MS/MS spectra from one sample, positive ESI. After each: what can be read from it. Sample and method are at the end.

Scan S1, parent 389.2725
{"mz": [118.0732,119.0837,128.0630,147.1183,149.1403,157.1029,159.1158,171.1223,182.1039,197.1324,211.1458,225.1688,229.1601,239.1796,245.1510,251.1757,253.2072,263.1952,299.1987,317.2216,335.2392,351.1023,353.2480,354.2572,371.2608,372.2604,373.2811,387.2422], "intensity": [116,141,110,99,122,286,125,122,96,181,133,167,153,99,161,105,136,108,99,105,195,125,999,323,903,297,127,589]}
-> Best ion formula, uncertain: C24H37O4+. Class: Steroids and steroid derivatives. Confidence 0.84. It comes off at 3.6 min.
Fragment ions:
- 119.0837 C9H11+
- 147.1183 C11H15+
- 157.1029 C12H13+
- 159.1158 C12H15+
- 197.1324 C15H17+
- 211.1458 C16H19+
- 229.1601 C16H21O+
- 239.1796 C18H23+
- 245.1510 C16H21O2+
- 299.1987 C20H27O2+ loss of C4H10O2
- 335.2392 C24H31O+ loss of 3 H2O
- 353.2480 C24H33O2+ loss of 2 H2O
- 371.2608 C24H35O3+ loss of H2O
Structure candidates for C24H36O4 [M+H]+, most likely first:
- 3,12-Diketocholanic acid, CC(CCC(=O)O)C1CCC2C3CCC4CC(=O)CCC4(C)C3CC(=O)C12C (0.25)
- none of these (0.75)

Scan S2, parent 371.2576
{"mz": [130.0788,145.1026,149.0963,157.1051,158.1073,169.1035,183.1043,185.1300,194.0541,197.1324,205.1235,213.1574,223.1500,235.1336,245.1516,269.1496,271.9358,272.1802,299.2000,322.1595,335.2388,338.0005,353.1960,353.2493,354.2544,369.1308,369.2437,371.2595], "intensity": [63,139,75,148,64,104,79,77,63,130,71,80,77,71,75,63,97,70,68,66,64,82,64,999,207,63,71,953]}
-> Best ion formula, uncertain: C24H35O3+. Confidence 0.71. It comes off at 3.6 min.
Fragment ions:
- 145.1026 C11H13+
- 149.0963 C10H13O+
- 197.1324 C15H17+
- 205.1235 C13H17O2+
- 223.1500 C17H19+
- 235.1336 C14H19O3+
- 245.1516 C16H21O2+
- 299.2000 C20H27O2+ loss of C4H8O
- 335.2388 C24H31O+ loss of 2 H2O
- 353.2493 C24H33O2+ loss of H2O
- 371.2595 C24H35O3+ precursor

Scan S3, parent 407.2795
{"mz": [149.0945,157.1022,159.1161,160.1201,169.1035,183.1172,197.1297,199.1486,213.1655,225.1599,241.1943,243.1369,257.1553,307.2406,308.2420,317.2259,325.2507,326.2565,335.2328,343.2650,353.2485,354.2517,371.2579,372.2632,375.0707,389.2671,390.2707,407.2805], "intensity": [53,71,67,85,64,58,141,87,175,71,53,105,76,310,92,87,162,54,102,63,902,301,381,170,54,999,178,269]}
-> Tentatively 3-alpha-7-beta-12-keto, CC(CCC(=O)O)C1CCC2C3C(O)CC4CC(O)CCC4(C)C3CC(=O)C12C (C24H38O5, [M+H]+). Class: Steroids and steroid derivatives. Confidence 0.55. It comes off at 3.8 min.
Fragment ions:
- 149.0945 C10H13O+
- 157.1022 C12H13+
- 159.1161 C12H15+
- 183.1172 C14H15+
- 199.1486 C15H19+
- 213.1655 C16H21+
- 241.1943 C18H25+
- 307.2406 C23H31+
- 317.2259 C24H29+ loss of H10O5
- 325.2507 C23H33O+ loss of CH6O4
- 343.2650 C23H35O2+ loss of CH2O2 + H2O
- 353.2485 C24H33O2+ loss of 3 H2O
- 371.2579 C24H35O3+ loss of 2 H2O
- 389.2671 C24H37O4+ loss of H2O
- 407.2805 C24H39O5+ precursor
Structure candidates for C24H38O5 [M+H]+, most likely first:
- 3-alpha-7-beta-12-keto, CC(CCC(=O)O)C1CCC2C3C(O)CC4CC(O)CCC4(C)C3CC(=O)C12C (0.55)
- 3alpha,12beta-Dihydroxy-11-oxo-5beta-cholan-24-oic Acid, CC(CCC(=O)O)C1CCC2C3CCC4CC(O)CCC4(C)C3C(=O)C(O)C12C (0.05)
- CC(CCC(=O)O)C1CC(=O)C2C3CCC4CC(O)CCC4(C)C3CC(O)C12C (0.04)
- none of these (0.36)

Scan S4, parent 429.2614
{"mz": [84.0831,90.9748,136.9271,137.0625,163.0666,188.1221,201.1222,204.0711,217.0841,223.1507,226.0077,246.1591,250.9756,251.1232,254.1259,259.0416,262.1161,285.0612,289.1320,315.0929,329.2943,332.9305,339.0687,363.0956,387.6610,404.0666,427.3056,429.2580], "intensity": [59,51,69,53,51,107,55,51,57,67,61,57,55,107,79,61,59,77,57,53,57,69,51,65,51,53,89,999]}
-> The ion is C24H38NaO5+. Another ion of the same compound would help confirm this. It comes off at 3.8 min.

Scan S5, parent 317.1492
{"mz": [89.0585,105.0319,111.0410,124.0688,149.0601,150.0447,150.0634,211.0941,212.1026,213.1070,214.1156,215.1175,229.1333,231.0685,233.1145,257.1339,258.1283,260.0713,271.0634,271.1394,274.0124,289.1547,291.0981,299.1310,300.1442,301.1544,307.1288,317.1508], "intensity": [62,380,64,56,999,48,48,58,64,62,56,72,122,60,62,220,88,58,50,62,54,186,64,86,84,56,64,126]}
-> Best ion formula, uncertain: C17H21N2O4+. This scan alone may not settle the call. Confidence 0.77. It comes off at 3.9 min.
Fragment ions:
- 105.0319 C7H5O+
- 149.0601 C9H9O2+
- 211.0941 C11H15O4+
- 215.1175 C13H15N2O+
- 229.1333 C14H17N2O+ loss of C3H4O3
- 233.1145 C14H17O3+ loss of C3H4N2O
- 289.1547 C16H21N2O3+ loss of CO
- 317.1508 C17H21N2O4+ precursor

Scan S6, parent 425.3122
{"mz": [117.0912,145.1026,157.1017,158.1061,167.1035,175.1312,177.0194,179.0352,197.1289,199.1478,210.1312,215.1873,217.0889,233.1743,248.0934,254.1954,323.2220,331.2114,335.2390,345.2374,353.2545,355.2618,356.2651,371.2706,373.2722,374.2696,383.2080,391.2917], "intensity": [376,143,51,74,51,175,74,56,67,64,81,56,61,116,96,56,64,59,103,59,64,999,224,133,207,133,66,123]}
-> Best ion formula, uncertain: C21H45O8+. This scan alone may not settle the call. Much of the strong signal is not assigned to this ion. It comes off at 3.9 min.

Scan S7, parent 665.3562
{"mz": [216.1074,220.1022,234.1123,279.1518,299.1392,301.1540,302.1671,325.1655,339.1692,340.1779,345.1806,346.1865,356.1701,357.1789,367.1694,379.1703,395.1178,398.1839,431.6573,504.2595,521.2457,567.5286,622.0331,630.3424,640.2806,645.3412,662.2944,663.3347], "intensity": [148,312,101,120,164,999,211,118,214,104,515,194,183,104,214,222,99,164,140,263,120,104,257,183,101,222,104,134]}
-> [M+H]+ of C37H44N8O4; probably Fenebrutinib, CC1CN(C2COC2)CCN1c1ccc(Nc2cc(-c3ccnc(N4CCn5c(cc6c5CC(C)(C)C6)C4=O)c3CO)cn(C)c2=O)nc1 or a near isomer. This scan alone may not settle the call. Confidence 0.72. It comes off at 4.0 min.
Fragment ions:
- 302.1671 C20H20N3+
- 356.1701 C18H22N5O3+
Structure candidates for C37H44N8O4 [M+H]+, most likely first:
- Fenebrutinib, CC1CN(C2COC2)CCN1c1ccc(Nc2cc(-c3ccnc(N4CCn5c(cc6c5CC(C)(C)C6)C4=O)c3CO)cn(C)c2=O)nc1 (0.40)
- none of these (0.60)

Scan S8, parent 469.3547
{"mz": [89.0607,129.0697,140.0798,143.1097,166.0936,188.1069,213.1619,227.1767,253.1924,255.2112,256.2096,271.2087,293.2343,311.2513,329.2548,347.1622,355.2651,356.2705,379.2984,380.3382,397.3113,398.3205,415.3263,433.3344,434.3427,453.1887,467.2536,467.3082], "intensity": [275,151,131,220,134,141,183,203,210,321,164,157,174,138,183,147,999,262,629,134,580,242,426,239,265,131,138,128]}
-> The ion is C27H49O6+. This scan alone may not settle the call. Confidence 0.91. It comes off at 4.0 min.
Fragment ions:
- 129.0697 C10H9+
- 213.1619 C16H21+
- 253.1924 C19H25+
- 255.2112 C19H27+
- 293.2343 C15H33O5+
- 355.2651 C24H35O2+
- 379.2984 C27H39O+ loss of H10O5
- 397.3113 C27H41O2+ loss of H8O4
- 433.3344 C27H45O4+ loss of 2 H2O
Structure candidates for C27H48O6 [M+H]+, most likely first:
- Scymnol, CC(CCC(O)C(CO)CO)C1CCC2C3C(O)CC4CC(O)CCC4(C)C3CC(O)C12C (0.11)
- CC(CCC(O)C(C)(O)CO)C1CCC2C3C(O)CC4CC(O)CCC4(C)C3CC(O)C12C (0.09)
- CC(O)(CO)CCCC(CO)C1CCC2C3C(O)CC4CC(O)CCC4(C)C3CC(O)C12C (in silico) (0.03)
- none of these (0.77)

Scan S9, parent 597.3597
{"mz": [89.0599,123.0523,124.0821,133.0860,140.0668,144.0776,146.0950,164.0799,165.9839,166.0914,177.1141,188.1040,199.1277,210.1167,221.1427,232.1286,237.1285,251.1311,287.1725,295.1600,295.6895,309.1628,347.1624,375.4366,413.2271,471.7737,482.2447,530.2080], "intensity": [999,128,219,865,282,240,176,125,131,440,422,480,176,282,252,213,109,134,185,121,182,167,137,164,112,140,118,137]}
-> Best ion formula, uncertain: C32H53O10+. This scan alone may not settle the call. Confidence 0.67. It comes off at 4.0 min.
Fragment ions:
- 89.0599 C4H9O2+
- 133.0860 C6H13O3+
- 177.1141 C8H17O4+
- 237.1285 C17H17O+
- 309.1628 C24H21+

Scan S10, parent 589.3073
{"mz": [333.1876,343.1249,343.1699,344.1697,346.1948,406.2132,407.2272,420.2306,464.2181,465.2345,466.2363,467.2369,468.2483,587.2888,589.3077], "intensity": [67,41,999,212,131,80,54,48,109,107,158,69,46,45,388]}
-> Tentatively C=CC1=C(C)C(CC2=NC(=Cc3[nH]c(CC4NC(=O)C(C)=C4CC)c(C)c3CCC(=O)O)C(CCC(=O)O)=C2C)NC1=O (C33H40N4O6, [M+H]+). Confidence 0.68. It comes off at 4.1 min.
Fragment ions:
- 333.1876 C23H25O2+
- 343.1249 C18H19N2O5+
- 343.1699 C24H23O2+
- 465.2345 C27H33N2O5+
- 589.3077 C33H41N4O6+ precursor
Structure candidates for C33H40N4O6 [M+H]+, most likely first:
- C=CC1=C(C)C(CC2=NC(=Cc3[nH]c(CC4NC(=O)C(C)=C4CC)c(C)c3CCC(=O)O)C(CCC(=O)O)=C2C)NC1=O (0.68)
- none of these (0.32)

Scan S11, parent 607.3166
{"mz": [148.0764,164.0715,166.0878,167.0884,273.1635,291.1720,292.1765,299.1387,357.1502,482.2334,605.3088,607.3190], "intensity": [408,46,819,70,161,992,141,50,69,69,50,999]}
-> Best ion formula, uncertain: C33H43N4O7+. This scan alone may not settle the call. Confidence 0.62. It comes off at 4.1 min.
Fragment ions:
- 148.0764 C9H10NO+
- 164.0715 C9H10NO2+
- 166.0878 C9H12NO2+
- 273.1635 C21H21+
- 299.1387 C17H19N2O3+
- 357.1502 C24H21O3+
- 607.3190 C33H43N4O7+ precursor

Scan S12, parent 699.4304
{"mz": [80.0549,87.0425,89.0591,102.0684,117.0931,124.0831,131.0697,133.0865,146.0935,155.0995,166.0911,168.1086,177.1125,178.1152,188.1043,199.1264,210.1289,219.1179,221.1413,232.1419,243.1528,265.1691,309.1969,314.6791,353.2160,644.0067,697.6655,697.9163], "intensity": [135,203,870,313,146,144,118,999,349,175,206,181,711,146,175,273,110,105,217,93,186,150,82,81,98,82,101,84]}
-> Best ion formula, uncertain: C37H63O12+. Another ion of the same compound would help confirm this. Confidence 0.51. It comes off at 4.1 min.
Fragment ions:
- 87.0425 C4H7O2+
- 89.0591 C4H9O2+
- 131.0697 C6H11O3+
- 133.0865 C6H13O3+
- 177.1125 C8H17O4+
- 219.1179 C17H15+
- 353.2160 C16H33O8+

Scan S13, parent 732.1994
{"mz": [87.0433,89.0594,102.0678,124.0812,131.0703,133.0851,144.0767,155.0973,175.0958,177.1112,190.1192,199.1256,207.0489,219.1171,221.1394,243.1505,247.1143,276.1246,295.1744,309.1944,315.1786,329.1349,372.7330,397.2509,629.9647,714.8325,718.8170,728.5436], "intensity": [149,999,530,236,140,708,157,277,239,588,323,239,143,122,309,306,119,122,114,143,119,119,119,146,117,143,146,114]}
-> Best ion formula, uncertain: C37H34NO15+. This scan alone may not settle the call. Confidence 0.73. It comes off at 4.2 min.
Fragment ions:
- 87.0433 C4H7O2+
- 89.0594 C4H9O2+
- 131.0703 C6H11O3+
- 133.0851 C6H13O3+
- 175.0958 C8H15O4+
- 177.1112 C8H17O4+
- 207.0489 C7H11O7+
- 219.1171 C17H15+
- 247.1143 C18H15O+
- 276.1246 C15H18NO4+

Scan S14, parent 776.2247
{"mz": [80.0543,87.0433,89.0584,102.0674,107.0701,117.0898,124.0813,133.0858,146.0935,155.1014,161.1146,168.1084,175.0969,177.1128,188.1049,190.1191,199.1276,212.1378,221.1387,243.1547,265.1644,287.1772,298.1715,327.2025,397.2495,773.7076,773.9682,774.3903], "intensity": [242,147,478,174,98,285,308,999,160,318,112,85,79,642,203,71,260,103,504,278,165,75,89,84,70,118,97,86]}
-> Best ion formula, uncertain: C32H42NO21+. This scan alone may not settle the call. Confidence 0.70. It comes off at 4.2 min.
Fragment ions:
- 87.0433 C4H7O2+
- 89.0584 C4H9O2+
- 107.0701 C4H11O3+
- 117.0898 C6H13O2+
- 133.0858 C6H13O3+
- 175.0969 C8H15O4+
- 177.1128 C8H17O4+
- 221.1387 C10H21O5+
- 265.1644 C12H25O6+
- 287.1772 C22H23+
- 327.2025 C14H31O8+

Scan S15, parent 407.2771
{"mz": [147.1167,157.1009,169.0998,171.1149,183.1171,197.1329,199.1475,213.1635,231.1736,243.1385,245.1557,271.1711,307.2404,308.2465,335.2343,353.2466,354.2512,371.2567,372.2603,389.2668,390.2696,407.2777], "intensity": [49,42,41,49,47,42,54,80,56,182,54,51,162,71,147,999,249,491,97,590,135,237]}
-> Tentatively 3-alpha-7-beta-12-keto, CC(CCC(=O)O)C1CCC2C3C(O)CC4CC(O)CCC4(C)C3CC(=O)C12C (C24H38O5, [M+H]+). Class: Steroids and steroid derivatives. Confidence 0.57. It comes off at 4.3 min.
Fragment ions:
- 147.1167 C11H15+
- 157.1009 C12H13+
- 169.0998 C13H13+
- 171.1149 C13H15+
- 183.1171 C14H15+
- 197.1329 C15H17+
- 199.1475 C15H19+
- 213.1635 C16H21+
- 231.1736 C16H23O+
- 245.1557 C16H21O2+
- 307.2404 C23H31+
- 335.2343 C24H31O+ loss of H8O4
- 353.2466 C24H33O2+ loss of 3 H2O
- 371.2567 C24H35O3+ loss of 2 H2O
- 389.2668 C24H37O4+ loss of H2O
- 407.2777 C24H39O5+ precursor
Structure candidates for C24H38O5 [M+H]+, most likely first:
- 3-alpha-7-beta-12-keto, CC(CCC(=O)O)C1CCC2C3C(O)CC4CC(O)CCC4(C)C3CC(=O)C12C (0.57)
- 3alpha,12beta-Dihydroxy-11-oxo-5beta-cholan-24-oic Acid, CC(CCC(=O)O)C1CCC2C3CCC4CC(O)CCC4(C)C3C(=O)C(O)C12C (0.05)
- CC(CCC(=O)O)C1CC(=O)C2C3CCC4CC(O)CCC4(C)C3CC(O)C12C (0.04)
- none of these (0.34)

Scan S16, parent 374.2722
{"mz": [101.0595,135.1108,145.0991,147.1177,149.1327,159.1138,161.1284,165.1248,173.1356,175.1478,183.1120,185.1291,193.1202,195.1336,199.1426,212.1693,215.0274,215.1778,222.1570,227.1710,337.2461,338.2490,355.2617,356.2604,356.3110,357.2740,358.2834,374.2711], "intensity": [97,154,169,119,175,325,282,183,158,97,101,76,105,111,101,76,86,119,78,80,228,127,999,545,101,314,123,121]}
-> Best ion formula, uncertain: C23H36NO3+. This scan alone may not settle the call. Much of the strong signal is not assigned to this ion. It comes off at 4.4 min.

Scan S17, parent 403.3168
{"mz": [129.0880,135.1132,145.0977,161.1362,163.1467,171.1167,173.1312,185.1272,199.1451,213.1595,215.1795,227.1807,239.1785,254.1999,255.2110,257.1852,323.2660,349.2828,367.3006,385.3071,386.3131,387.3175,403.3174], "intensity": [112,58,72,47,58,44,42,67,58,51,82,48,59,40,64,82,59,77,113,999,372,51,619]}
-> [M+H-2H2O]+ of C26H46O5; a weak lead is CC(CCC(O)CCO)C1CCC2C3C(O)CC4CC(O)CCC4(C)C3CC(O)C12C or something close to it. Class: Steroids and steroid derivatives. Confidence 0.64. It comes off at 4.4 min.
Fragment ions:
- 163.1467 C12H19+
- 171.1167 C13H15+
- 173.1312 C13H17+
- 215.1795 C16H23+
- 227.1807 C17H23+
- 255.2110 C19H27+
- 367.3006 C26H39O+ loss of 2 H2O
- 385.3071 C26H41O2+ loss of H2O
- 403.3174 C26H43O3+ precursor

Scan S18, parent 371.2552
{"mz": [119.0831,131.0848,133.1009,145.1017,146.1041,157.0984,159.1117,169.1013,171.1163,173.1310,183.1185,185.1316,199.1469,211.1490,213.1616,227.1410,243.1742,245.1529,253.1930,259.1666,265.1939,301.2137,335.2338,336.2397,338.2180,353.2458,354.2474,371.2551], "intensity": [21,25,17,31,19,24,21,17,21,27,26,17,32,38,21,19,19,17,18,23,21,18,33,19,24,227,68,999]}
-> Best ion formula, uncertain: C24H35O3+. Class: Steroids and steroid derivatives. This scan alone may not settle the call. Confidence 0.88. It comes off at 4.5 min.
Fragment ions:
- 131.0848 C10H11+
- 133.1009 C10H13+
- 145.1017 C11H13+
- 169.1013 C13H13+
- 171.1163 C13H15+
- 173.1310 C13H17+
- 183.1185 C14H15+
- 185.1316 C14H17+
- 199.1469 C15H19+
- 211.1490 C16H19+
- 213.1616 C16H21+
- 227.1410 C16H19O+
- 243.1742 C17H23O+
- 245.1529 C16H21O2+
- 253.1930 C19H25+
- 259.1666 C17H23O2+
- 265.1939 C20H25+
- 301.2137 C20H29O2+ loss of C4H6O
- 335.2338 C24H31O+ loss of 2 H2O
- 353.2458 C24H33O2+ loss of H2O
- 371.2551 C24H35O3+ precursor

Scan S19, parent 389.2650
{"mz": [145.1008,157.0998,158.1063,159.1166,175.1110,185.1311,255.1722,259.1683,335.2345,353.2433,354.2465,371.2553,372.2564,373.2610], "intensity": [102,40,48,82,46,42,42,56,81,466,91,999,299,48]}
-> [M+H-2H2O]+ of C24H40O6; a weak lead is 2b-Hydroxycholate, CC(CCC(=O)O)C1CCC2C3C(O)CC4CC(O)C(O)CC4(C)C3CC(O)C12C or something close to it. Class: Steroids and steroid derivatives. Confidence 0.60. It comes off at 4.5 min.
Fragment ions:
- 145.1008 C11H13+
- 157.0998 C12H13+
- 159.1166 C12H15+
- 175.1110 C12H15O+
- 185.1311 C14H17+
- 255.1722 C18H23O+
- 259.1683 C17H23O2+
- 335.2345 C24H31O+ loss of 3 H2O
- 353.2433 C24H33O2+ loss of 2 H2O
- 371.2553 C24H35O3+ loss of H2O

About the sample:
Sample origin: Homo sapiens
Acquired on: impact
Time: day 6
Material: feces
Clinical group: healthy
Method: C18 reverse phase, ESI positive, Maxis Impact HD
Extract: ethanol-water (9:1)
Project: Malawi Legume Study
Repository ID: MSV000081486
